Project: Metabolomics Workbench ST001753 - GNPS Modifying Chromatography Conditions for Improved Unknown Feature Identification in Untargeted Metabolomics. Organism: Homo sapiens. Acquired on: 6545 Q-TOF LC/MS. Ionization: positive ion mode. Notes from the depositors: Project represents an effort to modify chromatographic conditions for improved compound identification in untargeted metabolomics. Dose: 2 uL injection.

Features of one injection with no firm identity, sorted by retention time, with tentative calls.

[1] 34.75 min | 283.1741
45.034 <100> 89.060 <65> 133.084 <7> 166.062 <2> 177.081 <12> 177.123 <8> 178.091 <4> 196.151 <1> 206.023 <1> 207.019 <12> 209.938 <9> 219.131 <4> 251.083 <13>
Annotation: [M+H]+ of C12H26O7, probably Hexaethylene glycol, OCCOCCOCCOCCOCCOCCO. Class: Organooxygen compounds. A better scan would help confirm this. (p = 0.79).
Annotated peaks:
  m/z 45.034 C2H5O+
  m/z 89.060 C4H9O2+ (*CCOCCO)
Chance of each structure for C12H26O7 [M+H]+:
  Hexaethylene glycol, OCCOCCOCCOCCOCCOCCO, p=0.79
  not listed, p=0.21

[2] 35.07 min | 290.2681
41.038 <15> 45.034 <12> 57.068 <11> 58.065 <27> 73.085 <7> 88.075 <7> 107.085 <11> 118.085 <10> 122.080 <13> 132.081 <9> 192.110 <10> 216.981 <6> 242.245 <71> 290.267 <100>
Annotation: Composition C16H36NO3+; not identified further.

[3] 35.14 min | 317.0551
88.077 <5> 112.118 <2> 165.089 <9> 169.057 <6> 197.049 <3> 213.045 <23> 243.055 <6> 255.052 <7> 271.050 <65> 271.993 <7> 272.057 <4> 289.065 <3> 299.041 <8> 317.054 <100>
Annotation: Precursor loses CH2O2 to 271.050. Ranked ion formulas (unconfirmed): C10H13N4O6S+ 0.23; C13H14N2NaO4S+ 0.09. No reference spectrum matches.

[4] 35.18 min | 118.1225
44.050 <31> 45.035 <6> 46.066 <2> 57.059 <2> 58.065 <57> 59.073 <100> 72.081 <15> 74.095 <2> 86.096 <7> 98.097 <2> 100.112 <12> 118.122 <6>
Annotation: [M+H]+ of C6H15NO, probably N,N-Diethylethanolamine, CCN(CC)CCO. Class: Organonitrogen compounds. (p = 0.80).
Annotated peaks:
  m/z 44.050 C2H6N+ loss of C4H10O
  m/z 58.065 C3H8N+ loss of C3H8O
  m/z 72.081 C4H10N+ loss of C2H6O
  m/z 86.096 C5H12N+ loss of CH4O
  m/z 100.112 C6H14N+ loss of H2O
  m/z 118.122 C6H16NO+ precursor
Chance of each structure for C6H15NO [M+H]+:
  N,N-Diethylethanolamine, CCN(CC)CCO, p=0.80
  not listed, p=0.20

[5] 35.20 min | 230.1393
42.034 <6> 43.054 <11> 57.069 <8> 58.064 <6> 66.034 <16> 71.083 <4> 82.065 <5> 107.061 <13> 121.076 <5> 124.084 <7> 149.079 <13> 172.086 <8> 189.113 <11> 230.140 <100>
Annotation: Composition C12H16N5+; not identified further. Class: Diazines. A better scan would help confirm this. (p = 0.90).
Annotated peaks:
  m/z 42.034 C2H4N+
  m/z 43.054 C3H7+
  m/z 57.069 C4H9+
  m/z 66.034 C4H4N+
  m/z 82.065 C5H8N+
  m/z 107.061 C6H7N2+
  m/z 121.076 C7H9N2+
  m/z 172.086 C10H10N3+ loss of C2H6N2
  m/z 189.113 C10H13N4+ loss of C2H3N
  m/z 230.140 C12H16N5+ precursor

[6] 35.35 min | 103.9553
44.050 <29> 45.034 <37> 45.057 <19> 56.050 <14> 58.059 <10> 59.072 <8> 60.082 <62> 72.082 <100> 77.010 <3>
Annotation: No formula scored well. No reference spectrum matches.

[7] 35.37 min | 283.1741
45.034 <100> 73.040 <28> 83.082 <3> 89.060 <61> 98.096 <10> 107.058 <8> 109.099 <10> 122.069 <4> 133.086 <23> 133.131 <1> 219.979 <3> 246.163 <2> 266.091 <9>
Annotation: Tentatively Hexaethylene glycol, OCCOCCOCCOCCOCCOCCO (C12H26O7, [M+H]+). Class: Organooxygen compounds. A better scan would help confirm this. (p = 0.68).
Annotated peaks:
  m/z 45.034 C2H5O+
  m/z 89.060 C4H9O2+
  m/z 133.086 C6H13O3+
Chance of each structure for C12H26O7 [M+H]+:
  Hexaethylene glycol, OCCOCCOCCOCCOCCOCCO, p=0.68
  not listed, p=0.32

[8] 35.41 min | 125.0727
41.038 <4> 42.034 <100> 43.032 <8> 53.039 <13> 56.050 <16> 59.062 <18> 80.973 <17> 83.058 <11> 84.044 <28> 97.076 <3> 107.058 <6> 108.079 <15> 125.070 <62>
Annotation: Ion C6H9N2O+, likely [M+H]+ of C6H8N2O; structure open. (p = 0.85).
Annotated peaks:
  m/z 42.034 C2H4N+ loss of C4H5NO
  m/z 53.039 C4H5+ loss of C2H4N2O
  m/z 56.050 C3H6N+ loss of C3H3NO
  m/z 84.044 C4H6NO+ loss of C2H3N
  m/z 125.070 C6H9N2O+ precursor

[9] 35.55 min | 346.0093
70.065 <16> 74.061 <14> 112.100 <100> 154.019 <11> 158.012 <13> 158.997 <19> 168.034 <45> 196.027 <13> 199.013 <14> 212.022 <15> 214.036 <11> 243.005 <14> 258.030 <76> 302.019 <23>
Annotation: Precursor loses CO2 to 302.019. Small ions: 70.065 C4H8N+. Commonly read as 70.065 (proline immonium), though other structures fit. No formula scored well. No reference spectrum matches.

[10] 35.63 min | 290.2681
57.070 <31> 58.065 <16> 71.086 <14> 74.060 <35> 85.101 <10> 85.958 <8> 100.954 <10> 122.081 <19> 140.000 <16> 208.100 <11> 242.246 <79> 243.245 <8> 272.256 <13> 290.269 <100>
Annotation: Tentatively N,N-bis(2-hydroxyethyl)dodecan-1-amine oxide, CCCCCCCCCCCC[N+]([O-])(CCO)CCO or a related isomer (C16H35NO3, [M+H]+). Class: Organonitrogen compounds. (p = 0.50).
Annotated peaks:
  m/z 57.070 C4H9+
  m/z 58.065 C3H8N+
  m/z 71.086 C5H11+
  m/z 74.060 C3H8NO+
  m/z 85.101 C6H13+
  m/z 122.081 C4H12NO3+
  m/z 242.246 C15H32NO+ loss of CH4O2
  m/z 290.269 C16H36NO3+ precursor
Chance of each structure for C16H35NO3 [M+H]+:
  N,N-bis(2-hydroxyethyl)dodecan-1-amine oxide, CCCCCCCCCCCC[N+]([O-])(CCO)CCO, p=0.29
  not listed, p=0.71

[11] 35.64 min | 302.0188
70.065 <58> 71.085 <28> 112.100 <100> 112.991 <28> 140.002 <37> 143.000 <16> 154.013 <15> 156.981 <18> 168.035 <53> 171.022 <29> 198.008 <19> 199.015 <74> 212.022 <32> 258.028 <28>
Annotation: Precursor loses CO2 to 258.028. Small ions: 154.013 C6H4NO4+, 71.085 C5H11+, 70.065 C4H8N+. Commonly read as 70.065 (proline immonium), though other structures fit. No formula scored well. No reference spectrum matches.

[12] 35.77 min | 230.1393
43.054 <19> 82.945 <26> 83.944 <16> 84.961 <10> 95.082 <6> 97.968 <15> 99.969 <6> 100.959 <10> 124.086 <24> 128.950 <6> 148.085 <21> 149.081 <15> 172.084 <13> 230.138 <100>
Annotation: Composition C12H16N5+; not identified further. A better scan would help confirm this.

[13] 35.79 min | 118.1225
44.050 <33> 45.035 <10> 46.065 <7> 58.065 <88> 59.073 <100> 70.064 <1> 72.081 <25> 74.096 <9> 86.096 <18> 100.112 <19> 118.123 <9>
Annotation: [M+H]+ of C6H15NO, probably N,N-Diethylethanolamine, CCN(CC)CCO. Class: Organonitrogen compounds. (p = 0.80).
Annotated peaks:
  m/z 44.050 C2H6N+ loss of C4H10O
  m/z 46.065 C2H8N+ loss of C4H8O
  m/z 58.065 C3H8N+ loss of C3H8O
  m/z 72.081 C4H10N+ loss of C2H6O
  m/z 74.096 C4H12N+ loss of C2H4O
  m/z 86.096 C5H12N+ loss of CH4O
  m/z 100.112 C6H14N+ loss of H2O
  m/z 118.123 C6H16NO+ precursor
Chance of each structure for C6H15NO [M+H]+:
  N,N-Diethylethanolamine, CCN(CC)CCO, p=0.80
  not listed, p=0.20

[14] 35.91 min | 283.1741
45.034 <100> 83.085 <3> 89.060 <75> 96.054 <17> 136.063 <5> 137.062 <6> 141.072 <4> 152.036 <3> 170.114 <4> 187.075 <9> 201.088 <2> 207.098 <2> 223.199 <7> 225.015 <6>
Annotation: [M+H]+ of C12H26O7, probably Hexaethylene glycol, OCCOCCOCCOCCOCCOCCO. Class: Organooxygen compounds. A better scan would help confirm this. (p = 0.76).
Annotated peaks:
  m/z 45.034 C2H5O+
  m/z 89.060 C4H9O2+ (*CCOCCO)
Chance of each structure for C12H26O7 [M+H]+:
  Hexaethylene glycol, OCCOCCOCCOCCOCCOCCO, p=0.76
  not listed, p=0.24

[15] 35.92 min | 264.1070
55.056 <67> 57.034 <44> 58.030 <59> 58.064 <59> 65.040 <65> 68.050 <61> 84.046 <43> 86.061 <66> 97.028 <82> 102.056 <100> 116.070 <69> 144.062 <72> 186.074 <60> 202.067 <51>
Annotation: Ion formula probably C10H18NO7+. A better scan would help confirm this.

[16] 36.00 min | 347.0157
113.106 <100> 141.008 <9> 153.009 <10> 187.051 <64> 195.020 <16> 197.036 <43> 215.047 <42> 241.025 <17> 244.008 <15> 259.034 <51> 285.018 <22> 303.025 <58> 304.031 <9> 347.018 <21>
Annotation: Precursor loses CO2 to 303.025. No formula scored well. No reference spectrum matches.

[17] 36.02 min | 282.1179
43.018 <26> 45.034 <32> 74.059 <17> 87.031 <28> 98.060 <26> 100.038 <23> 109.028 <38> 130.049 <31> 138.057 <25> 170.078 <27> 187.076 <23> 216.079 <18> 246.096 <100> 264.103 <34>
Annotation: Ion formula probably C10H20NO8+. A better scan would help confirm this. (p = 0.75).
Annotated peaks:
  m/z 43.018 C2H3O+
  m/z 45.034 C2H5O+
  m/z 74.059 C3H8NO+
  m/z 98.060 C5H8NO+
  m/z 100.038 C4H6NO2+
  m/z 109.028 C6H5O2+
  m/z 130.049 C5H8NO3+
  m/z 246.096 C10H16NO6+ loss of 2 H2O

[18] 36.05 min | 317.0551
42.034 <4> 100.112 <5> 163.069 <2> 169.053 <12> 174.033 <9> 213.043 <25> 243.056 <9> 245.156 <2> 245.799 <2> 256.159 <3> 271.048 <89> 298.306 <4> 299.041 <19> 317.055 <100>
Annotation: Small ions: 100.112 C6H14N+. Ranked ion formulas (unconfirmed): C10H13N4O6S+ 0.17. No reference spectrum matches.

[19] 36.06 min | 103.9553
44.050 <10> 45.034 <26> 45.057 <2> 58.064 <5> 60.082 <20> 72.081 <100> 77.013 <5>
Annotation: No formula scored well. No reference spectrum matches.

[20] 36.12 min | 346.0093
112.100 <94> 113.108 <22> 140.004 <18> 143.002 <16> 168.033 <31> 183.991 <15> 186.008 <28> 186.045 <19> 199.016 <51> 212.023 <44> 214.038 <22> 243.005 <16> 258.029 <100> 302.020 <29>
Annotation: Precursor loses CO2 to 302.020. Small ions: 113.108 C6H13N2+. No formula scored well. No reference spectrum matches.

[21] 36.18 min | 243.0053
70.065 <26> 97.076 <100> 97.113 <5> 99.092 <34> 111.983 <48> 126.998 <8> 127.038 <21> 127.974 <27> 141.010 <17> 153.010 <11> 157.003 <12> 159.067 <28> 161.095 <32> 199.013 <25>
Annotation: No formula scored well. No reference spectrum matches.

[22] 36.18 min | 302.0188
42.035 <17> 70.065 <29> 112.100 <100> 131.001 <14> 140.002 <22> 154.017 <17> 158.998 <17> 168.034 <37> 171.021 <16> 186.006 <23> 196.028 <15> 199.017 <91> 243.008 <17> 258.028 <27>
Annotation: Precursor loses CO2 to 258.028. Small ions: 70.065 C4H8N+. Commonly read as 70.065 (proline immonium), though other structures fit. No formula scored well. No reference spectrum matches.

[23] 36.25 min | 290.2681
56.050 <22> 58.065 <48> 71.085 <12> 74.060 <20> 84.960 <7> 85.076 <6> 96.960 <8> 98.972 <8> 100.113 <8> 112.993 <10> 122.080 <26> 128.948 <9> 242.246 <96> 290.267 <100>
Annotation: Ion C16H36NO3+, likely [M+H]+ of C16H35NO3; structure open. (p = 0.74).
Annotated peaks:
  m/z 56.050 C3H6N+
  m/z 58.065 C3H8N+
  m/z 71.085 C5H11+
  m/z 74.060 C3H8NO+
  m/z 100.113 C6H14N+
  m/z 122.080 C4H12NO3+
  m/z 242.246 C15H32NO+ loss of CH4O2
  m/z 290.267 C16H36NO3+ precursor
Chance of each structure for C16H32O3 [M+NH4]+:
  16-hydroxypalmitic acid, O=C(O)CCCCCCCCCCCCCCCO, p=0.07
  hydroxyhexadecanoate, CCCCCCCCCCCCCCC(O)C(=O)O, p=0.04
  not listed, p=0.89

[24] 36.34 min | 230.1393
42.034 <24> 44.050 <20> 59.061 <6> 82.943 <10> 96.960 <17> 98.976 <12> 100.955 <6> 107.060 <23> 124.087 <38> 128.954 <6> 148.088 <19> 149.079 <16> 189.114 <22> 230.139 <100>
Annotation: Ion formula probably C12H16N5+. The call may need more than this one scan. (p = 0.79).
Annotated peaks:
  m/z 42.034 C2H4N+
  m/z 44.050 C2H6N+
  m/z 59.061 C2H7N2+
  m/z 107.060 C6H7N2+
  m/z 124.087 C6H10N3+
  m/z 148.088 C8H10N3+ loss of C4H6N2
  m/z 189.114 C10H13N4+ loss of C2H3N
  m/z 230.139 C12H16N5+ precursor

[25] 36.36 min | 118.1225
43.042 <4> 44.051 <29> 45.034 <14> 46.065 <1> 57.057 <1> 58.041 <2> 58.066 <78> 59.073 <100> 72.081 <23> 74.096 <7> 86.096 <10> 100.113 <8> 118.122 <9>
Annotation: [M+H]+ of C6H15NO, probably N,N-Diethylethanolamine, CCN(CC)CCO. Class: Organonitrogen compounds. (p = 0.80).
Annotated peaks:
  m/z 45.034 C2H5O+ loss of C4H11N
  m/z 58.066 C3H8N+ loss of C3H8O
  m/z 72.081 C4H10N+ loss of C2H6O
  m/z 74.096 C4H12N+ loss of C2H4O
  m/z 86.096 C5H12N+ loss of CH4O
  m/z 100.113 C6H14N+ loss of H2O
  m/z 118.122 C6H16NO+ precursor
Chance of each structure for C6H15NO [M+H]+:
  N,N-Diethylethanolamine, CCN(CC)CCO, p=0.80
  not listed, p=0.20

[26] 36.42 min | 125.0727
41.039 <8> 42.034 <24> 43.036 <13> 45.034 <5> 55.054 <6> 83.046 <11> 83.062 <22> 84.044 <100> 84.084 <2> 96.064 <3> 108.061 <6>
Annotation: Precursor loses C2H2O to 83.062. Small ions: 84.044 C4H6NO+, 42.034 C2H4N+, 41.039 C3H5+. Commonly read as 84.044 (glutamate or glutamine fragment), though other structures fit. No formula scored well. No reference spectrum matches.

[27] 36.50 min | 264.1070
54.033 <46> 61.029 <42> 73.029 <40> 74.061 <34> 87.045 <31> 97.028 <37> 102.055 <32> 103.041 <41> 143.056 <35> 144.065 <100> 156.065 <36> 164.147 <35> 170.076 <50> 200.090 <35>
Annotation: Ion formula probably C10H18NO7+. (p = 0.82).
Annotated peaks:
  m/z 54.033 C3H4N+
  m/z 61.029 C2H5O2+
  m/z 73.029 C3H5O2+
  m/z 74.061 C3H8NO+
  m/z 87.045 C4H7O2+
  m/z 97.028 C5H5O2+
  m/z 102.055 C4H8NO2+
  m/z 103.041 C7H5N+•
  m/z 144.065 C6H10NO3+
  m/z 156.065 C7H10NO3+
  m/z 200.090 C9H14NO4+ loss of CH2O2 + H2O
Chance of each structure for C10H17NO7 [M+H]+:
  OCC1OC2ON3CC(O)C(O)C3C2C(O)C1O, p=0.15
  CC(=O)NC1C(OC(C)=O)OC(CO)C(O)C1O, p=0.05
  CC(=O)N(C(C)=O)C1C(O)C(O)OC(CO)C1O, p=0.04
  not listed, p=0.76

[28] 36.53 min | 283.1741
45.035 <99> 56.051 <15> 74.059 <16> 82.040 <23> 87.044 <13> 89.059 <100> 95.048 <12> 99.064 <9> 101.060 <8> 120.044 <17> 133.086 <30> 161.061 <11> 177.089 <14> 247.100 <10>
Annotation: [M+H]+ of C12H26O7, probably Hexaethylene glycol, OCCOCCOCCOCCOCCOCCO. Class: Organooxygen compounds. A better scan would help confirm this. (p = 0.70).
Annotated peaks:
  m/z 87.044 C4H7O2+
  m/z 89.059 C4H9O2+ (*CCOCCO)
  m/z 95.048 C6H7O+
  m/z 101.060 C5H9O2+
  m/z 133.086 C6H13O3+ (*CCOCCOCCO)
Chance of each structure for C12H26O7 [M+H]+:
  Hexaethylene glycol, OCCOCCOCCOCCOCCOCCO, p=0.70
  not listed, p=0.30

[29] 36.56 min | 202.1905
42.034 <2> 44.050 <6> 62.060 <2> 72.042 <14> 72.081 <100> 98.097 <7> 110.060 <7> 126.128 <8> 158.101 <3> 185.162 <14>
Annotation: [M+H]+ of C10H23N3O, probably N-[4-(4-aminobutylamino)butyl]acetamide, CC(=O)NCCCCNCCCCN. Class: Carboximidic acids and derivatives. (p = 0.74).
Annotated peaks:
  m/z 44.050 C2H6N+
  m/z 72.081 C4H10N+ (*CCCCN)
  m/z 98.097 C6H12N+
  m/z 110.060 C6H8NO+ loss of C4H16N2
  m/z 126.128 C8H16N+ loss of C2H8N2O
Chance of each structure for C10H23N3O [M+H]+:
  N-[4-(4-aminobutylamino)butyl]acetamide, CC(=O)NCCCCNCCCCN, p=0.74
  not listed, p=0.26
